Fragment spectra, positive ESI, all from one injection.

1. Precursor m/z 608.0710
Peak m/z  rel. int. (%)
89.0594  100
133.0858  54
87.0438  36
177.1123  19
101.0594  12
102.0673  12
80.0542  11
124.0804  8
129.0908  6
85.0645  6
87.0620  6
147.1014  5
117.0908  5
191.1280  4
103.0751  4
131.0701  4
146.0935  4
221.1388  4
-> Fragments with one fitting formula: 133.0858 C6H13O3+, 129.0908 C7H13O2+, 101.0594 C5H9O2+, 89.0594 C4H9O2+, 87.0438 C4H7O2+, 85.0645 C5H9O+. Possible markers: 133.0858 (polyethylene glycol unit), 89.0594 (polyethylene glycol unit). Candidate ion formulas, none certain: C19H23NNaO20+ (84% of fragment height). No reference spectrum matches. tR 8.5 min.

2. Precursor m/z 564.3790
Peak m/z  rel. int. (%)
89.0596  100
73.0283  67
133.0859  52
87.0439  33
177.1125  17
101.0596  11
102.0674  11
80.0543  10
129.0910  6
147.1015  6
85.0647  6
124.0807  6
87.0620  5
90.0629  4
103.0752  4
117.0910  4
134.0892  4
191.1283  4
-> Fragments with one fitting formula: 147.1015 C7H15O3+, 133.0859 C6H13O3+, 129.0910 C7H13O2+, 101.0596 C5H9O2+, 89.0596 C4H9O2+, 87.0439 C4H7O2+, 85.0647 C5H9O+, 73.0283 C3H5O2+. Possible markers: 133.0859 (polyethylene glycol unit), 89.0596 (polyethylene glycol unit). No formula scored well. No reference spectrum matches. tR 8.5 min.

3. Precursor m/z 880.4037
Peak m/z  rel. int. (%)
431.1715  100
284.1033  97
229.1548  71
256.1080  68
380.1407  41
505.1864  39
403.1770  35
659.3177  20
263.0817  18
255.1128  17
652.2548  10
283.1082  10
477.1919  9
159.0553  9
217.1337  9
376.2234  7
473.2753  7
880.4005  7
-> Ion formula probably C50H54N7O8+. (p = 0.56). tR 8.5 min.
Fragment ions: m/z 159.0553 C9H7N2O+; m/z 217.1337 C13H17N2O+; m/z 229.1548 C11H21N2O3+; m/z 255.1128 C15H15N2O2+; m/z 256.1080 C14H14N3O2+; m/z 263.0817 C16H11N2O2+; m/z 283.1082 C16H15N2O3+; m/z 284.1033 C15H14N3O3+; m/z 403.1770 C23H23N4O3+; m/z 473.2753 C25H37N4O5+; m/z 652.2548 C39H34N5O5+; m/z 880.4005 C50H54N7O8+ precursor

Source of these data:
Organism: Escherichia coli
MS platform: Orbitrap ID-X
Preparation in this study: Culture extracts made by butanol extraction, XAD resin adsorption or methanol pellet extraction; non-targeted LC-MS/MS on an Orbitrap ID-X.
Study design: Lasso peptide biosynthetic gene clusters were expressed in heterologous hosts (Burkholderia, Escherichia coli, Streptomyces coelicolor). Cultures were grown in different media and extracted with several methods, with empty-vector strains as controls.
Run details: medium: LB; extract: XAD resin; method: Orbitrap ID-X LC-MS/MS
Study: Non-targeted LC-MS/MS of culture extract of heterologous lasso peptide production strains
